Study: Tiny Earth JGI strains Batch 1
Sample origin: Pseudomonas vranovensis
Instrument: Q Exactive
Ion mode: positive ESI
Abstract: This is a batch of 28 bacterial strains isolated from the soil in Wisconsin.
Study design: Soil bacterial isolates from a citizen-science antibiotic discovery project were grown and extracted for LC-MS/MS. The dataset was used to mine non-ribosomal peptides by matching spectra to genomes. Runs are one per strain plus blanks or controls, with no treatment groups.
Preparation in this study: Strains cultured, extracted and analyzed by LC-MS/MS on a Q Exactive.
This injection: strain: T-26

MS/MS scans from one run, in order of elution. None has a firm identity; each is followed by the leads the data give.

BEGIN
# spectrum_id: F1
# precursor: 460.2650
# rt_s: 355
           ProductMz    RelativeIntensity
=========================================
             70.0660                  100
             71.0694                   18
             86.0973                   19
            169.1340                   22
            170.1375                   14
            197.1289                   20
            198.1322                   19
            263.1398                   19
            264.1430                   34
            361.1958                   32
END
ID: Likely formula C24H34N4O5 ([M+H]+, ion C24H35N4O5+). The selected precursor is its M+1 isotope peak.

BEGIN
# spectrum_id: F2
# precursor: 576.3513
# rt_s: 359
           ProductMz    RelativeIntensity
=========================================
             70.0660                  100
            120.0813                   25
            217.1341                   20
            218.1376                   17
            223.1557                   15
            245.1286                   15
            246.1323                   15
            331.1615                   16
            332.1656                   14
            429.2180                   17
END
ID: Likely formula C28H45N7O6 ([M+H]+, ion C28H46N7O6+). This scan alone may not settle the call.
Assigned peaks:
429.2180 C25H27N5O2+•
246.1323 C7H16N7O3+
245.1286 C14H17N2O2+
217.1341 C13H17N2O+
120.0813 C8H10N+
70.0660 C4H8N+

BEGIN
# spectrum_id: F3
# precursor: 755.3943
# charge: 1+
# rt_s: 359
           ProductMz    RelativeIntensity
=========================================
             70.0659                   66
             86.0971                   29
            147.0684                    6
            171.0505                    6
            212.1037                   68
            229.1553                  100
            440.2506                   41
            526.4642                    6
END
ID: Likely formula C33H54N8O12 ([M+H]+, ion C33H55N8O12+).
Assigned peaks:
440.2506 C19H38NO10+
229.1553 C11H21N2O3+
212.1037 C9H14N3O3+
171.0505 C4H11O7+
86.0971 C5H12N+
70.0659 C4H8N+

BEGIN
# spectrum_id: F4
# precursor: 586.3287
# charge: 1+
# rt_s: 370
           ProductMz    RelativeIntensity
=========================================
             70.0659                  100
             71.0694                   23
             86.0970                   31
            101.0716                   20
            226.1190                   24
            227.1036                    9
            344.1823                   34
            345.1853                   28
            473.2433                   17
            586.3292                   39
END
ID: Likely formula C26H44N6O9 ([M+H]+, ion C26H45N6O9+). The selected precursor is its M+1 isotope peak.

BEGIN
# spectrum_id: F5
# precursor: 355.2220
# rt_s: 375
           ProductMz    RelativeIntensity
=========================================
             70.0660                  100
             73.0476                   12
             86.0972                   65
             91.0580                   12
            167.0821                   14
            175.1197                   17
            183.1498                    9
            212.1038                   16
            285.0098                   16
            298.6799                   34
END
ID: By mass alone: 167.0821 C8H11N2O2+, 86.0972 C5H12N+. Often a marker: 86.0972 (leucine or isoleucine immonium); isomers are possible.

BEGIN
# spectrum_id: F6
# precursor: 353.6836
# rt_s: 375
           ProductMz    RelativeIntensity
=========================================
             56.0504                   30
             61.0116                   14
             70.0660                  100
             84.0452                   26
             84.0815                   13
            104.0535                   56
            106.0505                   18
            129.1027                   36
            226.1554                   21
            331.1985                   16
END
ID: By mass alone: 129.1027 C6H13N2O+, 106.0505 C3H8NO3+, 84.0815 C5H10N+, 84.0452 C4H6NO+. Often a marker: 84.0452 (glutamate or glutamine fragment); isomers are possible.

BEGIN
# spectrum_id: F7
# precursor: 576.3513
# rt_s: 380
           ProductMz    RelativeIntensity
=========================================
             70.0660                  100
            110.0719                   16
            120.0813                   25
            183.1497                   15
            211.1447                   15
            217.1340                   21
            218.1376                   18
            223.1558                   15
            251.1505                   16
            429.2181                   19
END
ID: Likely formula C28H45N7O6 ([M+H]+, ion C28H46N7O6+). This scan alone may not settle the call.
Ranked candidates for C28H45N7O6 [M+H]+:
CC(C)CC(NC(=O)C1CCCN1C(=O)C(CC(C)C)NC(=O)C(N)Cc1cnc[nH]1)C(=O)N1CCCC1C(=O)O: 0.30
CC(C)CC(N)C(=O)NC(Cc1cnc[nH]1)C(=O)N1CCCC1C(=O)NC(CC(C)C)C(=O)N1CCCC1C(=O)O (in silico): 0.04
not listed: 0.66
Assigned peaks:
429.2181 C25H27N5O2+•
217.1340 C13H17N2O+
211.1447 C11H19N2O2+
183.1497 C10H19N2O+
120.0813 C8H10N+
110.0719 C5H8N3+
70.0660 C4H8N+

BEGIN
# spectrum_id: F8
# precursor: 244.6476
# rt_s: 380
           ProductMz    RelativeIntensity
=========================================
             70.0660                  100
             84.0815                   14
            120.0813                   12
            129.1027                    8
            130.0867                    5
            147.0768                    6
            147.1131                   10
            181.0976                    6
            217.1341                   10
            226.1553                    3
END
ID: Unknown.

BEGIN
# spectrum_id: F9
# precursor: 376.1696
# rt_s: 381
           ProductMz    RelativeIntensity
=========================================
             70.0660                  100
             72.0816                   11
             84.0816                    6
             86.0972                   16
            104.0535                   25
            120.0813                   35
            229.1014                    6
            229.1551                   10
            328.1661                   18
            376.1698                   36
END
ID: Likely formula C19H25N3O3S ([M+H]+, ion C19H26N3O3S+).
Ranked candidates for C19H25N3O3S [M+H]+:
CSCCC1NC(=O)C2CCCN2C(=O)C(Cc2ccccc2)NC1=O (in silico): 0.08
CSCCC1NC(=O)C(Cc2ccccc2)NC(=O)C2CCCN2C1=O (in silico): 0.03
not listed: 0.89
Assigned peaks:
376.1698 C19H26N3O3S+ precursor
328.1661 C18H22N3O3+
229.1551 C11H21N2O3+
120.0813 C8H10N+
104.0535 C4H10NS+
86.0972 C5H12N+
84.0816 C5H10N+
72.0816 C4H10N+
70.0660 C4H8N+

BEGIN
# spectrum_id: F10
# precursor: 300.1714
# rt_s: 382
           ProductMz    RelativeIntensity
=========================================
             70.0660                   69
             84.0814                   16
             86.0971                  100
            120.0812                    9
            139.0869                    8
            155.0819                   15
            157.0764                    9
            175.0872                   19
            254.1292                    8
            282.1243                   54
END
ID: Ion formula probably C17H22N3O2+.
Assigned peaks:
254.1292 C15H16N3O+
175.0872 C10H11N2O+
157.0764 C10H9N2+
155.0819 C7H11N2O2+
139.0869 C7H11N2O+
120.0812 C8H10N+
86.0971 C5H12N+
84.0814 C5H10N+
70.0660 C4H8N+

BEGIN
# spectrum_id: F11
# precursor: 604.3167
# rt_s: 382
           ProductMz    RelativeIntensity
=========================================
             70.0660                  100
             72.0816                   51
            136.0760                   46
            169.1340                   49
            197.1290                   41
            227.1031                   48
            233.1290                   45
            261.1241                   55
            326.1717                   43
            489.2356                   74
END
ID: By mass alone: 169.1340 C9H17N2O+, 136.0760 C8H10NO+. Often a marker: 136.0760 (tyrosine immonium); isomers are possible.

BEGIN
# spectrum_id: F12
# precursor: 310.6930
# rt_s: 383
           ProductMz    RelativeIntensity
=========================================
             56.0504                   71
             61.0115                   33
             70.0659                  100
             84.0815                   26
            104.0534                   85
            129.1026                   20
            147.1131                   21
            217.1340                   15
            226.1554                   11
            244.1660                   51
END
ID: By mass alone: 84.0815 C5H10N+. Often a marker: 84.0815 (lysine or pipecolate immonium); isomers are possible.

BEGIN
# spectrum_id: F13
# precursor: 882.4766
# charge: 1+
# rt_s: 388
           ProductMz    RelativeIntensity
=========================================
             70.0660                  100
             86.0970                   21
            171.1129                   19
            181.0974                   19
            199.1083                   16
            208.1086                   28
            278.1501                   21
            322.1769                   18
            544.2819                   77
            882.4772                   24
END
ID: By mass alone: 171.1129 C8H15N2O2+, 86.0970 C5H12N+. Often a marker: 86.0970 (leucine or isoleucine immonium); isomers are possible.

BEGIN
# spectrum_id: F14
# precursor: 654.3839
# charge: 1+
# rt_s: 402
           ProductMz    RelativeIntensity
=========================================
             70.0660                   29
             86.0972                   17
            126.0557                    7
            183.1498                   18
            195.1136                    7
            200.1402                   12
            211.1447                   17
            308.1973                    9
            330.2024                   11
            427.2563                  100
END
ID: Tentatively CCC(C)C(NC(=O)C(N)CC(N)=O)C(=O)N1CCCC1C(=O)N1CCCC1C(=O)NC(CC(C)C)C(=O)NC(C(=O)O)C(C)O or a related isomer (C30H51N7O9, [M+H]+). Likely class: Polypeptides.
Ranked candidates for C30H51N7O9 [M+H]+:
CCC(C)C(NC(=O)C(N)CC(N)=O)C(=O)N1CCCC1C(=O)N1CCCC1C(=O)NC(CC(C)C)C(=O)NC(C(=O)O)C(C)O: 0.52
CC(C)CC(NC(=O)C1CCCN1C(=O)C1CCCN1C(=O)C(CC(C)C)NC(=O)C(N)CC(N)=O)C(=O)NC(C(=O)O)C(C)O: 0.06
CCC(C)C(NC(=O)C1CCCN1C(=O)C1CCCN1C(=O)C(NC(=O)C(N)CC(N)=O)C(C)CC)C(=O)NC(C(=O)O)C(C)O (in silico): 0.03
not listed: 0.39
Assigned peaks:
427.2563 C20H35N4O6+
330.2024 C13H26N6O4+•
308.1973 C16H26N3O3+
211.1447 C11H19N2O2+
200.1402 C9H18N3O2+
195.1136 C10H15N2O2+
183.1498 C10H19N2O+
126.0557 C6H8NO2+
86.0972 C5H12N+
70.0660 C4H8N+

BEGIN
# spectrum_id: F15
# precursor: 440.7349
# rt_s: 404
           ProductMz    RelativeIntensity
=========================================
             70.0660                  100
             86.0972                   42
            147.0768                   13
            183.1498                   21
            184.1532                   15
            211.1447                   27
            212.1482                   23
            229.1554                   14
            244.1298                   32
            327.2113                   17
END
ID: By mass alone: 147.0768 C5H11N2O3+, 86.0972 C5H12N+. Often a marker: 86.0972 (leucine or isoleucine immonium); isomers are possible.

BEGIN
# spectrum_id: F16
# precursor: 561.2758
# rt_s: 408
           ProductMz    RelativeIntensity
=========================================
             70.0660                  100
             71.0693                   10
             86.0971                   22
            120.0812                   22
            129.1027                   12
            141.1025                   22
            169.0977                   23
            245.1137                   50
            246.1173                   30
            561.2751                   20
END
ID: By mass alone: 169.0977 C8H13N2O2+, 141.1025 C7H13N2O+, 129.1027 C6H13N2O+, 120.0812 C8H10N+, 86.0971 C5H12N+. Often a marker: 120.0812 (phenylalanine immonium), 86.0971 (leucine or isoleucine immonium); isomers are possible.

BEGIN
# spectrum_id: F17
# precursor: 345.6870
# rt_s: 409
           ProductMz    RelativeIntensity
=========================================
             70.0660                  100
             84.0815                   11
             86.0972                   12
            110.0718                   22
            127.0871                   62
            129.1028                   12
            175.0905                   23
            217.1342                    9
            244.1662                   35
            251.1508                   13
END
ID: By mass alone: 129.1028 C6H13N2O+, 127.0871 C6H11N2O+, 110.0718 C5H8N3+, 86.0972 C5H12N+, 84.0815 C5H10N+. Often a marker: 110.0718 (histidine immonium); isomers are possible.

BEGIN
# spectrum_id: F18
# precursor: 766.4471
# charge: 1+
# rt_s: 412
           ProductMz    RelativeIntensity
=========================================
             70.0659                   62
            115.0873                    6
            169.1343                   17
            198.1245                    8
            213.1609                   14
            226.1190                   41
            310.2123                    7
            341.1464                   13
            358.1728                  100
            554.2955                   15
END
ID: By mass alone: 169.1343 C9H17N2O+, 115.0873 C5H11N2O+.

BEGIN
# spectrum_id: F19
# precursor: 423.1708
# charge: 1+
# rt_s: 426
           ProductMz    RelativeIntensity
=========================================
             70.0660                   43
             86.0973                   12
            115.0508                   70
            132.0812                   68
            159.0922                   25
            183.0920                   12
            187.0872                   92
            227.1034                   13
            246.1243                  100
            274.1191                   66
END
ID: Tentatively CSCCC(NC(=O)C(Cc1c[nH]c2ccccc12)NC(=O)C(N)CO)C(=O)O or a related isomer (C19H26N4O5S, [M+H]+).
Ranked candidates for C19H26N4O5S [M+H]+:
CSCCC(NC(=O)C(Cc1c[nH]c2ccccc12)NC(=O)C(N)CO)C(=O)O: 0.42
not listed: 0.58
Assigned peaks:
274.1191 C14H16N3O3+
246.1243 C13H16N3O2+
227.1034 C10H15N2O4+
187.0872 C11H11N2O+
159.0922 C10H11N2+
132.0812 C9H10N+
115.0508 C4H7N2O2+
86.0973 C5H12N+
70.0660 C4H8N+

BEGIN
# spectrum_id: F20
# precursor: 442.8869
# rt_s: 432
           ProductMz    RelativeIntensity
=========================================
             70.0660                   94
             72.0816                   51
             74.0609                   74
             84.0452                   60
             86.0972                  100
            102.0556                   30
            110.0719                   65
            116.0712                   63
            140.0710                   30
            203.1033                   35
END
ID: By mass alone: 140.0710 C7H10NO2+, 116.0712 C5H10NO2+, 110.0719 C5H8N3+, 102.0556 C4H8NO2+, 86.0972 C5H12N+, 84.0452 C4H6NO+. Often a marker: 110.0719 (histidine immonium), 86.0972 (leucine or isoleucine immonium), 84.0452 (glutamate or glutamine fragment); isomers are possible.

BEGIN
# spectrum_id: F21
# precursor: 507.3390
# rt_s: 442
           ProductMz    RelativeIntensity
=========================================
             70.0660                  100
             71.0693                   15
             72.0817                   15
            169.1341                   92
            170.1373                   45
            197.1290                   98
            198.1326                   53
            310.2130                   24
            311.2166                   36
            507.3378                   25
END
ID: By mass alone: 169.1341 C9H17N2O+.

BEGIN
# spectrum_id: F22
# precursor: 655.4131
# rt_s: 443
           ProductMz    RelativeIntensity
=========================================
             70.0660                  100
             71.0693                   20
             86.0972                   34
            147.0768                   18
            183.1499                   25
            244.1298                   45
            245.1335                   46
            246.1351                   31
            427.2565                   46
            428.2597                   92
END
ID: By mass alone: 147.0768 C5H11N2O3+, 86.0972 C5H12N+. Often a marker: 86.0972 (leucine or isoleucine immonium); isomers are possible.

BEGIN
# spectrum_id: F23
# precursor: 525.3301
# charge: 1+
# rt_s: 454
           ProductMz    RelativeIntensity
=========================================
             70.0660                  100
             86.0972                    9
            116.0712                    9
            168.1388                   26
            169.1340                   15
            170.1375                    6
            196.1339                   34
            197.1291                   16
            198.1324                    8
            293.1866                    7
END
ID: By mass alone: 169.1340 C9H17N2O+, 168.1388 C10H18NO+, 116.0712 C5H10NO2+, 86.0972 C5H12N+.

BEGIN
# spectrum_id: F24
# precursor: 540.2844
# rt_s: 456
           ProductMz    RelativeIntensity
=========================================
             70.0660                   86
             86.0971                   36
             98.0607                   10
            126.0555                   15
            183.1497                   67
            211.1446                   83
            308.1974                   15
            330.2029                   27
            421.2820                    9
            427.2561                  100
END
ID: By mass alone: 126.0555 C6H8NO2+, 98.0607 C5H8NO+, 86.0971 C5H12N+. Often a marker: 86.0971 (leucine or isoleucine immonium); isomers are possible.

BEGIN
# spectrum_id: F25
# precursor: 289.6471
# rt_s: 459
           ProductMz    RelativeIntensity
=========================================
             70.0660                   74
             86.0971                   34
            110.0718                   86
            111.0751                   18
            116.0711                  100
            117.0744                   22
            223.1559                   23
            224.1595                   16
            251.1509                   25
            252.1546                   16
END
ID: By mass alone: 86.0971 C5H12N+. Often a marker: 86.0971 (leucine or isoleucine immonium); isomers are possible.

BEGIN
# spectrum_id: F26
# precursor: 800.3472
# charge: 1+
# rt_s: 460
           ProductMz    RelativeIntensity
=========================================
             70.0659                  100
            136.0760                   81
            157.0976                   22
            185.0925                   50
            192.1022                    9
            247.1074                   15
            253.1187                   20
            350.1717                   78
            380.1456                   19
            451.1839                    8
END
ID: By mass alone: 157.0976 C7H13N2O2+, 136.0760 C8H10NO+. Often a marker: 136.0760 (tyrosine immonium); isomers are possible.

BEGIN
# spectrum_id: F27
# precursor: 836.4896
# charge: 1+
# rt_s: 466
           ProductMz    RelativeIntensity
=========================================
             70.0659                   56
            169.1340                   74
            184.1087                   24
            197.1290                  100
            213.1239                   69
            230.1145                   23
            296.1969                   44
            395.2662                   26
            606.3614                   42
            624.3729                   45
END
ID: Likely formula C39H65N9O11 ([M+H]+, ion C39H66N9O11+).
Assigned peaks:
624.3729 C29H50N7O8+
296.1969 C13H24N6O2+•
230.1145 C9H16N3O4+
213.1239 C10H17N2O3+
197.1290 C10H17N2O2+
184.1087 C8H14N3O2+
169.1340 C9H17N2O+
70.0659 C4H8N+

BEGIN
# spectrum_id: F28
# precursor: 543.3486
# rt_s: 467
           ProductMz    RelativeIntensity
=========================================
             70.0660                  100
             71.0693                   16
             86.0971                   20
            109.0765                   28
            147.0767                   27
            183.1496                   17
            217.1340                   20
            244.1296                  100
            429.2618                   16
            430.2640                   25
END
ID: By mass alone: 147.0767 C5H11N2O3+, 109.0765 C6H9N2+, 86.0971 C5H12N+. Often a marker: 86.0971 (leucine or isoleucine immonium); isomers are possible.

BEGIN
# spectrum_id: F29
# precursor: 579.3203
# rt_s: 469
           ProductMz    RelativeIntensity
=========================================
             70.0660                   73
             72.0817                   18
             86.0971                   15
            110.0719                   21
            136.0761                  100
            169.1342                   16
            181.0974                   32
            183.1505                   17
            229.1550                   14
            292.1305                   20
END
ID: By mass alone: 169.1342 C9H17N2O+, 136.0761 C8H10NO+, 110.0719 C5H8N3+, 86.0971 C5H12N+. Often a marker: 136.0761 (tyrosine immonium), 110.0719 (histidine immonium); isomers are possible.

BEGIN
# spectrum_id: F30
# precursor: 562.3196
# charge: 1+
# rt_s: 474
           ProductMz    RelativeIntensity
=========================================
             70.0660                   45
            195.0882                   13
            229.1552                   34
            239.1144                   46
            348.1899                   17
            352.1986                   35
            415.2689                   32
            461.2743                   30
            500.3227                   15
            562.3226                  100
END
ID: Not annotated.

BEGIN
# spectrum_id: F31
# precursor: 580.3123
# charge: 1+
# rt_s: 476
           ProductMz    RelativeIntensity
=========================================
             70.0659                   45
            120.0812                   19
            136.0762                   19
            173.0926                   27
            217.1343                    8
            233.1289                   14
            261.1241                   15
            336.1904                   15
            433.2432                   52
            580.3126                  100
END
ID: Likely formula C29H43N5O6 ([M+Na]+, ion C29H43N5NaO6+).
Ranked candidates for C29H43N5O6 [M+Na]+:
CC(C)C(N)C(=O)NC(C(=O)N1CCCC1C(=O)N1CCCC1C(=O)NC(Cc1ccccc1)C(=O)O)C(C)C: 0.32
not listed: 0.68
Assigned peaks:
580.3126 C29H43N5NaO6+ precursor
433.2432 C20H34N4NaO5+
336.1904 C15H27N3NaO4+
261.1241 C14H17N2O3+
233.1289 C13H17N2O2+
217.1343 C13H17N2O+
173.0926 C7H13N2O3+
136.0762 C8H10NO+
120.0812 C8H10N+
70.0659 C4H8N+

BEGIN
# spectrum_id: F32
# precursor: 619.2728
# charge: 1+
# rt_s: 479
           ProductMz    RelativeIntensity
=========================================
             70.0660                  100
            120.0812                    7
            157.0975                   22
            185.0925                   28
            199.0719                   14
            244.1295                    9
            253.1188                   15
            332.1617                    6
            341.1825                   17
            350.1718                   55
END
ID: By mass alone: 157.0975 C7H13N2O2+, 120.0812 C8H10N+.

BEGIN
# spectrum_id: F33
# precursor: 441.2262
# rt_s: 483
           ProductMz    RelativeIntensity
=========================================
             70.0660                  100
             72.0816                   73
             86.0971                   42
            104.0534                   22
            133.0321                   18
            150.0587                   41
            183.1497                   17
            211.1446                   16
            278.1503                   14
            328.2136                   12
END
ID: By mass alone: 86.0971 C5H12N+. Often a marker: 86.0971 (leucine or isoleucine immonium); isomers are possible.

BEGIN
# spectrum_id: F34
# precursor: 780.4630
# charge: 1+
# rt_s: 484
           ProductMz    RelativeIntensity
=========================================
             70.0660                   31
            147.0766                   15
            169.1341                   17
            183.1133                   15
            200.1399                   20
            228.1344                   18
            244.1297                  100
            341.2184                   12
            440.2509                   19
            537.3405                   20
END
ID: By mass alone: 169.1341 C9H17N2O+, 147.0766 C5H11N2O3+.
